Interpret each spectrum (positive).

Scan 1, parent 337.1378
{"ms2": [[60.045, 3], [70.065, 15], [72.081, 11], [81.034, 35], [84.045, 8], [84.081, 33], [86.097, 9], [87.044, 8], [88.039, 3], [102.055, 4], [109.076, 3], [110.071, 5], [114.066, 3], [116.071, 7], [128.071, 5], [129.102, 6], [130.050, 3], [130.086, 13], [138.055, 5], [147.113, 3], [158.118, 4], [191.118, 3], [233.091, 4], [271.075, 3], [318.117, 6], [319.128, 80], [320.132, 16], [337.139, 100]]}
Best ion formula, uncertain: C16H21N2O6+. Retention 29 s.
Annotated peaks: 337.139: C16H21N2O6+ precursor; 319.128: C16H19N2O5+ (loss of H2O); 233.091: C12H13N2O3+; 191.118: C11H15N2O+; 158.118: C8H16NO2+; 138.055: C7H8NO2+; 130.086: C6H12NO2+; 130.050: C5H8NO3+; 129.102: C6H13N2O+; 128.071: C6H10NO2+; 116.071: C5H10NO2+; 102.055: C4H8NO2+; 87.044: C4H7O2+; 86.097: C5H12N+; 84.081: C5H10N+; 84.045: C4H6NO+; 81.034: C5H5O+; 72.081: C4H10N+; 70.065: C4H8N+

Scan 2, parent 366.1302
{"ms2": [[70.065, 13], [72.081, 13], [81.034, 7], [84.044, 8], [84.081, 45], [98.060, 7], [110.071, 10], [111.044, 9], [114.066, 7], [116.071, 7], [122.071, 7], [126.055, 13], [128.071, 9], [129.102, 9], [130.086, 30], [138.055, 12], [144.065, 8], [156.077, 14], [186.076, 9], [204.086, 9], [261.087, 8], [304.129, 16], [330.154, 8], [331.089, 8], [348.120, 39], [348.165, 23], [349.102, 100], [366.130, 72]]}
Best ion formula, uncertain: C16H20N3O7+. Retention 21 s.
Annotated peaks: 366.130: C16H20N3O7+ precursor; 349.102: C16H17N2O7+ (loss of NH3); 348.120: C16H18N3O6+ (loss of H2O); 304.129: C15H18N3O4+ (loss of CH2O3); 261.087: C13H13N2O4+; 204.086: C8H14NO5+; 186.076: C8H12NO4+; 156.077: C6H10N3O2+; 144.065: C6H10NO3+; 138.055: C7H8NO2+; 130.086: C6H12NO2+; 129.102: C6H13N2O+; 128.071: C6H10NO2+; 126.055: C6H8NO2+; 122.071: C6H8N3+; 116.071: C5H10NO2+; 114.066: C4H8N3O+; 111.044: C6H7O2+; 110.071: C5H8N3+; 98.060: C5H8NO+; 84.081: C5H10N+; 84.044: C4H6NO+; 81.034: C5H5O+; 72.081: C4H10N+; 70.065: C4H8N+

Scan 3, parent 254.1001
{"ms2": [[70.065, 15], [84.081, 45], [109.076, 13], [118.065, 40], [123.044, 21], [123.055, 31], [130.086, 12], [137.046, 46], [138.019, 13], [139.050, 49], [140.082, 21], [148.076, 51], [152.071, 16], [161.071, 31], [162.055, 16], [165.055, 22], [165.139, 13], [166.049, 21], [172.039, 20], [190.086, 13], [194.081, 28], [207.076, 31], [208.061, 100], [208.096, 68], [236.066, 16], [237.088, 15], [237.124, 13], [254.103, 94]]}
Best ion formula, uncertain: C12H16NO5+. This scan alone may not settle the call. Retention 25 s.
Annotated peaks: 254.103: C12H16NO5+ precursor; 208.096: C11H14NO3+ (loss of CH2O2); 208.061: C10H10NO4+ (loss of C2H6O); 194.081: C10H12NO3+ (loss of C2H4O2); 190.086: C11H12NO2+ (loss of CH2O2 + H2O); 172.039: C10H6NO2+ (loss of C2H10O3); 166.049: C8H8NO3+ (loss of C4H8O2); 165.055: C9H9O3+ (loss of C3H7NO2); 162.055: C9H8NO2+ (loss of C3H8O3); 152.071: C8H10NO2+; 148.076: C9H10NO+; 138.019: C6H4NO3+; 130.086: C6H12NO2+; 123.044: C7H7O2+; 118.065: C8H8N+; 84.081: C5H10N+; 70.065: C4H8N+

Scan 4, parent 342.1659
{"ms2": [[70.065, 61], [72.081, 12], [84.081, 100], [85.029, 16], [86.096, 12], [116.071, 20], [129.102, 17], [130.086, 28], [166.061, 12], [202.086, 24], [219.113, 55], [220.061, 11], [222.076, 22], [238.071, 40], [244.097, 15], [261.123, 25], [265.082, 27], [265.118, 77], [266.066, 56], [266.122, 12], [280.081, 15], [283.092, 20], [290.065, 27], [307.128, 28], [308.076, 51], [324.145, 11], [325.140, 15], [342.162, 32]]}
Reads as metal adduct ion. Retention 28 s.

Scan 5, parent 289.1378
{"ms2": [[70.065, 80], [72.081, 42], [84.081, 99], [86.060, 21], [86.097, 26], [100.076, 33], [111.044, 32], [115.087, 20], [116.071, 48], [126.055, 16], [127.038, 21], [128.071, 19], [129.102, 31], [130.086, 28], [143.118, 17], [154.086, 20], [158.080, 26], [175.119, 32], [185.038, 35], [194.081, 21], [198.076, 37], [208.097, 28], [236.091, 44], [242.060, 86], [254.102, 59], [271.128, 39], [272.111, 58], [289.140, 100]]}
Best ion formula, uncertain: C12H21N2O6+. This scan alone may not settle the call. Retention 23 s.
Annotated peaks: 289.140: C12H21N2O6+ precursor; 272.111: C12H18NO6+ (loss of NH3); 271.128: C12H19N2O5+ (loss of H2O); 254.102: C12H16NO5+ (loss of H2O + NH3); 236.091: C12H14NO4+ (loss of 2 H2O + NH3); 208.097: C11H14NO3+ (loss of CH7NO3); 198.076: C9H12NO4+ (loss of C3H9NO2); 194.081: C10H12NO3+ (loss of C2H9NO3); 158.080: C7H12NO3+; 154.086: C8H12NO2+; 143.118: C7H15N2O+; 130.086: C6H12NO2+; 129.102: C6H13N2O+; 128.071: C6H10NO2+; 127.038: C6H7O3+; 126.055: C6H8NO2+; 116.071: C5H10NO2+; 115.087: C5H11N2O+; 111.044: C6H7O2+; 100.076: C5H10NO+; 86.097: C5H12N+; 86.060: C4H8NO+; 84.081: C5H10N+; 72.081: C4H10N+; 70.065: C4H8N+

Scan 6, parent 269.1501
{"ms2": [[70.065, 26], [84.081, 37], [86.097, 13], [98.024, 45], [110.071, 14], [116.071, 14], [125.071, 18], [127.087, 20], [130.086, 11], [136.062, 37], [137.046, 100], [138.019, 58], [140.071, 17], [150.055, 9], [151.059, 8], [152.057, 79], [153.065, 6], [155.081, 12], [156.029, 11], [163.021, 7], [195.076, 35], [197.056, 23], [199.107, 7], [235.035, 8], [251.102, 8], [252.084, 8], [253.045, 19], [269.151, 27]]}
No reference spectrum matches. No formula scored well. Small ions: 116.071 C5H10NO2+, 98.024 C4H4NO2+, 86.097 C5H12N+, 84.081 C5H10N+, 70.065 C4H8N+. Commonly read as 84.081 (lysine or pipecolate immonium), 70.065 (proline immonium), though other structures fit. Retention 25 s.

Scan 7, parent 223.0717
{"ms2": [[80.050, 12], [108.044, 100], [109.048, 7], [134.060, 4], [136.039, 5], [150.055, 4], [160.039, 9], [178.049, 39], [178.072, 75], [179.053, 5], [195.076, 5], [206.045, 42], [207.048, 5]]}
Likely formula C10H10N2O4 ([M+H]+, ion C10H11N2O4+). Retention 29 s.
Annotated peaks: 206.045: C10H8NO4+ (loss of NH3); 195.076: C9H11N2O3+ (loss of CO); 178.049: C9H8NO3+ (loss of CH3NO); 160.039: C9H6NO2+ (loss of CH5NO2); 136.039: C7H6NO2+ (loss of C3H5NO2); 108.044: C6H6NO+; 80.050: C5H6N+

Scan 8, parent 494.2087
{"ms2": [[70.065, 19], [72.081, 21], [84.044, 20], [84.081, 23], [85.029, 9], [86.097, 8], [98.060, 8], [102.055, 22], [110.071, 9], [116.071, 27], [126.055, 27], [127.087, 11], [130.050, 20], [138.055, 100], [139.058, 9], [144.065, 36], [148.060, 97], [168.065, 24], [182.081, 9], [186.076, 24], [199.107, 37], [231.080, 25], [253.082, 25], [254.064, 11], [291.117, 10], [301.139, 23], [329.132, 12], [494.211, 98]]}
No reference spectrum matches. No formula scored well. Small ions: 144.065 C6H10NO3+, 130.050 C5H8NO3+, 116.071 C5H10NO2+, 102.055 C4H8NO2+, 86.097 C5H12N+, 85.029 C4H5O2+, 84.081 C5H10N+, 84.044 C4H6NO+, 72.081 C4H10N+, 70.065 C4H8N+. Commonly read as 84.081 (lysine or pipecolate immonium), 84.044 (glutamate or glutamine fragment), 70.065 (proline immonium), though other structures fit. Retention 28 s.

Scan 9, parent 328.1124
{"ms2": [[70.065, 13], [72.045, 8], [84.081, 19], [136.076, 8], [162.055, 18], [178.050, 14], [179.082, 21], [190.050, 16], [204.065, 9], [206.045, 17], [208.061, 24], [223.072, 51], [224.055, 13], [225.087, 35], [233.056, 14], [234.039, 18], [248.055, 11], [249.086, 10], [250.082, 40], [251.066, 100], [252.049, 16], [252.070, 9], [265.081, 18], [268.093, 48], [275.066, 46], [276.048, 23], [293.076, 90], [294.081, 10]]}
Reads as metal adduct ion. Retention 21 s.

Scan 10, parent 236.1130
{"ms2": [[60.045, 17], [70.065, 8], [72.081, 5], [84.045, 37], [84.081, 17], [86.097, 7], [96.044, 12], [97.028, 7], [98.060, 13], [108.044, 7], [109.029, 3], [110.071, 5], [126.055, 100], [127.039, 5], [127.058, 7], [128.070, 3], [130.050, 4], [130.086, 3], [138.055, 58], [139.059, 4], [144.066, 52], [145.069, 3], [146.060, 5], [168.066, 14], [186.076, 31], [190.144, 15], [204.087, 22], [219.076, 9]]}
Likely Methyl 2-acetamido-2-deoxy-glucopyranoside, COC1OC(CO)C(O)C(O)C1NC(C)=O or a close isomer (C9H17NO6, [M+H]+). Retention 22 s.
Annotated peaks: 204.087: C8H14NO5+ (loss of CH4O); 186.076: C8H12NO4+ (loss of CH6O2); 168.066: C8H10NO3+ (loss of CH8O3); 146.060: C9H8NO+ (loss of H10O5); 144.066: C6H10NO3+ (loss of C3H8O3); 138.055: C7H8NO2+ (loss of C2H10O4); 127.039: C6H7O3+; 126.055: C6H8NO2+; 108.044: C6H6NO+; 98.060: C5H8NO+; 97.028: C5H5O2+; 96.044: C5H6NO+; 86.097: C5H12N+; 84.081: C5H10N+; 84.045: C4H6NO+; 72.081: C4H10N+; 70.065: C4H8N+; 60.045: C2H6NO+
Candidates for C9H17NO6 [M+H]+, with the chance of each: Methyl 2-acetamido-2-deoxy-glucopyranoside, COC1OC(CO)C(O)C(O)C1NC(C)=O 29%; COC1OC(CO)C(O)C(NC(C)=O)C1O 4%; COC1OC(C(O)CO)C(O)C1NC(C)=O 3%; none of these 64%

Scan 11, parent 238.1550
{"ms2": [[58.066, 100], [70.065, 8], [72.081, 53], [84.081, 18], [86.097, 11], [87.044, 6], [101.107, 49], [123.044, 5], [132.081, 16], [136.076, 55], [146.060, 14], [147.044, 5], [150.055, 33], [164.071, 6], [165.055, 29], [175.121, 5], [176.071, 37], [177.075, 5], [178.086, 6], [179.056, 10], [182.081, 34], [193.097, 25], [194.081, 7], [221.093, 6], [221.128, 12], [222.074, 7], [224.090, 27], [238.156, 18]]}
Likely formula C12H19N3O2 ([M+H]+, ion C12H20N3O2+). Retention 28 s.
Annotated peaks: 238.156: C12H20N3O2+ precursor; 221.128: C12H17N2O2+ (loss of NH3); 193.097: C10H13N2O2+ (loss of C2H7N); 178.086: C10H12NO2+ (loss of C2H8N2); 164.071: C9H10NO2+ (loss of C3H10N2); 150.055: C8H8NO2+ (loss of C4H12N2); 146.060: C9H8NO+ (loss of C3H12N2O); 136.076: C8H10NO+; 132.081: C9H10N+; 123.044: C7H7O2+; 101.107: C5H13N2+; 87.044: C4H7O2+; 86.097: C5H12N+; 84.081: C5H10N+; 72.081: C4H10N+; 70.065: C4H8N+; 58.066: C3H8N+

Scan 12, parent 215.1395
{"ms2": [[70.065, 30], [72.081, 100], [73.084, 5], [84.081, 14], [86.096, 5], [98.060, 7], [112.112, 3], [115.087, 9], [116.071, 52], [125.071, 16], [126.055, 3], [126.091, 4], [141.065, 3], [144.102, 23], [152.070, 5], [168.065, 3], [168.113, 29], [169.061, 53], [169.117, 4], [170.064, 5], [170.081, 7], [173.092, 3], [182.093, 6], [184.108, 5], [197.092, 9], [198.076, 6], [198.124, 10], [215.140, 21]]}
Likely formula C10H18N2O3 ([M+H]+, ion C10H19N2O3+). Retention 29 s.
Annotated peaks: 215.140: C10H19N2O3+ precursor; 170.081: C8H12NO3+ (loss of C2H7N); 152.070: C8H10NO2+ (loss of C2H9NO); 144.102: C7H14NO2+ (loss of C3H5NO); 125.071: C6H9N2O+ (loss of C4H10O2); 116.071: C5H10NO2+ (loss of C5H9NO); 115.087: C5H11N2O+; 98.060: C5H8NO+; 86.096: C5H12N+; 84.081: C5H10N+; 72.081: C4H10N+; 70.065: C4H8N+

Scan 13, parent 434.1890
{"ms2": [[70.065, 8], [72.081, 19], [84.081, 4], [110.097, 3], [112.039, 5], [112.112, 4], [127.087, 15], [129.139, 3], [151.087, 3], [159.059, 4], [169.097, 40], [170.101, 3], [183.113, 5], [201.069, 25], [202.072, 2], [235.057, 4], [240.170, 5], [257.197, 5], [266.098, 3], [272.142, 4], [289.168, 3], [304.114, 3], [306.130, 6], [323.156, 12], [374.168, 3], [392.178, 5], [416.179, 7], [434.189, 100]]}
Likely formula C17H31N5O4S2 ([M+H]+, ion C17H32N5O4S2+). Retention 28 s.
Annotated peaks: 434.189: C17H32N5O4S2+ precursor; 416.179: C17H30N5O3S2+ (loss of H2O); 392.178: C15H30N5O3S2+ (loss of C2H2O); 374.168: C15H28N5O2S2+ (loss of C2H4O2); 323.156: C12H27N4O2S2+; 306.130: C12H24N3O2S2+; 304.114: C12H22N3O2S2+; 289.168: C12H25N4O2S+; 272.142: C12H22N3O2S+; 266.098: C9H20N3O2S2+; 257.197: C12H25N4O2+; 240.170: C12H22N3O2+; 183.113: C9H15N2O2+; 169.097: C8H13N2O2+; 159.059: C6H11N2OS+; 151.087: C8H11N2O+; 129.139: C7H17N2+; 127.087: C6H11N2O+; 112.112: C7H14N+; 112.039: C5H6NO2+; 110.097: C7H12N+; 84.081: C5H10N+; 72.081: C4H10N+; 70.065: C4H8N+

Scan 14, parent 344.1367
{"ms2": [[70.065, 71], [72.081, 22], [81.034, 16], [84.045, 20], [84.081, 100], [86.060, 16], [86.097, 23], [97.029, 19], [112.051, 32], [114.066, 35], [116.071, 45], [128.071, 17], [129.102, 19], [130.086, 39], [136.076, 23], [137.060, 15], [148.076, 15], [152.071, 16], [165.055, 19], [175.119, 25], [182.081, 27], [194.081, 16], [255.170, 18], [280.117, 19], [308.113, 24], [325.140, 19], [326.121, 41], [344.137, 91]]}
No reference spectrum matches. No formula scored well. Small ions: 116.071 C5H10NO2+, 86.097 C5H12N+, 86.060 C4H8NO+, 84.081 C5H10N+, 84.045 C4H6NO+, 72.081 C4H10N+, 70.065 C4H8N+. Commonly read as 86.097 (leucine or isoleucine immonium), 84.081 (lysine or pipecolate immonium), 84.045 (glutamate or glutamine fragment), though other structures fit. Retention 23 s.

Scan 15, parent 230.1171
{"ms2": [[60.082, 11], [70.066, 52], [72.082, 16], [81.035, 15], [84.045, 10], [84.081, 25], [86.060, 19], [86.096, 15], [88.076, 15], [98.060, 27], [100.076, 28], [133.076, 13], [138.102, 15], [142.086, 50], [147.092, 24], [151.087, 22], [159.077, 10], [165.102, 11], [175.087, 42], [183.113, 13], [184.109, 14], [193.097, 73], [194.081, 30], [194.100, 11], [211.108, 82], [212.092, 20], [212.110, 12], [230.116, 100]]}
Best ion formula, uncertain: C14H16NO2+. This spectrum alone may not be enough to confirm it. Retention 27 s.

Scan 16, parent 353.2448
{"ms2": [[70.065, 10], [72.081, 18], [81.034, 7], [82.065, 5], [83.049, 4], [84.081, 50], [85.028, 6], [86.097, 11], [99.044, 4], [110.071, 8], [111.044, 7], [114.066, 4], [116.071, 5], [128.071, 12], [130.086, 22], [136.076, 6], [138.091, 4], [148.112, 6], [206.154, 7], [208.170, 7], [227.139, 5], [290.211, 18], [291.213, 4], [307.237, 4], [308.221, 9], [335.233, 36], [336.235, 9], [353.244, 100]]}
Likely formula C19H32N2O4 ([M+H]+, ion C19H33N2O4+). Retention 28 s.
Annotated peaks: 353.244: C19H33N2O4+ precursor; 335.233: C19H31N2O3+ (loss of H2O); 308.221: C18H30NO3+ (loss of CH3NO); 307.237: C18H31N2O2+ (loss of CH2O2); 290.211: C18H28NO2+ (loss of CH5NO2); 227.139: C11H19N2O3+; 208.170: C13H22NO+; 206.154: C13H20NO+; 148.112: C10H14N+; 138.091: C8H12NO+; 136.076: C8H10NO+; 130.086: C6H12NO2+; 128.071: C6H10NO2+; 116.071: C5H10NO2+; 111.044: C6H7O2+; 99.044: C5H7O2+; 86.097: C5H12N+; 85.028: C4H5O2+; 84.081: C5H10N+; 83.049: C5H7O+; 82.065: C5H8N+; 81.034: C5H5O+; 72.081: C4H10N+; 70.065: C4H8N+

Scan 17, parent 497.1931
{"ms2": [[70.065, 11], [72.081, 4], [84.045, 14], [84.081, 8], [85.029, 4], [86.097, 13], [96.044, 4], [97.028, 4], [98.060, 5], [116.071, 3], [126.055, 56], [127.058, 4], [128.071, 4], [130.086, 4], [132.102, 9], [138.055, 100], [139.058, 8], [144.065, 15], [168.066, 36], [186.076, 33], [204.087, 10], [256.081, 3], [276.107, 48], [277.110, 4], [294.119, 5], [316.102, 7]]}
Likely (NAG)(NAM)-None, CC(=O)NC1C(OC2C(CO)OC(O)C(NC(C)=O)C2OC(C)C(=O)O)OC(CO)C(O)C1O or a close isomer (C19H32N2O13, [M+H]+). Retention 26 s.
Annotated peaks: 316.102: C13H18NO8+; 294.119: C11H20NO8+; 276.107: C11H18NO7+; 204.087: C8H14NO5+; 186.076: C8H12NO4+; 168.066: C8H10NO3+; 144.065: C6H10NO3+; 138.055: C7H8NO2+; 132.102: C6H14NO2+; 126.055: C6H8NO2+; 98.060: C5H8NO+; 96.044: C5H6NO+; 86.097: C5H12N+; 85.029: C4H5O2+; 84.081: C5H10N+; 84.045: C4H6NO+; 70.065: C4H8N+
Candidates for C19H32N2O13 [M+H]+, with the chance of each: (NAG)(NAM)-None, CC(=O)NC1C(OC2C(CO)OC(O)C(NC(C)=O)C2OC(C)C(=O)O)OC(CO)C(O)C1O 23%; beta-MurNAc-(1->4)-GlcpNAc, CC(=O)NC1C(O)OC(CO)C(OC2OC(CO)C(O)C(OC(C)C(=O)O)C2NC(C)=O)C1O 15%; none of these 62%

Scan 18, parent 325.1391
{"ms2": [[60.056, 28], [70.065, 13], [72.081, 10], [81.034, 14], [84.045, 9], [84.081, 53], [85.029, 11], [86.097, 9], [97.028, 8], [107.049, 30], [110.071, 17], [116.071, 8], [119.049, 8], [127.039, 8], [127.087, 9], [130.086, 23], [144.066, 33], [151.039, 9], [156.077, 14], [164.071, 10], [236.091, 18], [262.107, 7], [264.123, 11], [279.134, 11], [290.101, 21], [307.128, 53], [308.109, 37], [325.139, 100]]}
Likely formula C15H20N2O6 ([M+H]+, ion C15H21N2O6+). Retention 22 s.
Annotated peaks: 325.139: C15H21N2O6+ precursor; 307.128: C15H19N2O5+ (loss of H2O); 290.101: C15H16NO5+ (loss of H2O + NH3); 279.134: C14H19N2O4+ (loss of CH2O2); 264.123: C14H18NO4+ (loss of CH3NO2); 262.107: C14H16NO4+ (loss of CH5NO2); 236.091: C12H14NO4+ (loss of C3H7NO2); 164.071: C9H10NO2+; 151.039: C8H7O3+; 144.066: C6H10NO3+; 130.086: C6H12NO2+; 127.087: C6H11N2O+; 127.039: C6H7O3+; 119.049: C8H7O+; 116.071: C5H10NO2+; 107.049: C7H7O+; 97.028: C5H5O2+; 86.097: C5H12N+; 85.029: C4H5O2+; 84.081: C5H10N+; 84.045: C4H6NO+; 81.034: C5H5O+; 72.081: C4H10N+; 70.065: C4H8N+

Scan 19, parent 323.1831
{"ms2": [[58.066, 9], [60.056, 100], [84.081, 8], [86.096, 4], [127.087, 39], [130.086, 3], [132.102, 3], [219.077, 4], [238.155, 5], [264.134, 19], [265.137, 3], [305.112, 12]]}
Best ion formula, uncertain: C14H23N6O3+. Retention 24 s.
Annotated peaks: 264.134: C13H18N3O3+ (loss of CH5N3); 238.155: C12H20N3O2+ (loss of C2H3N3O); 127.087: C6H11N2O+; 84.081: C5H10N+; 58.066: C3H8N+

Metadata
Sample origin: Mus musculus
Acquired on: Q Exactive
Study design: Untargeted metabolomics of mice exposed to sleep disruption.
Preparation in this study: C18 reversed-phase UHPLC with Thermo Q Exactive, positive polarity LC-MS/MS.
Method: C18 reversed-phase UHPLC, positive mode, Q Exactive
Strain: C57BL/6N
Treatment: sleep disruption (group not specified)
Dataset: ONR MouseStudy
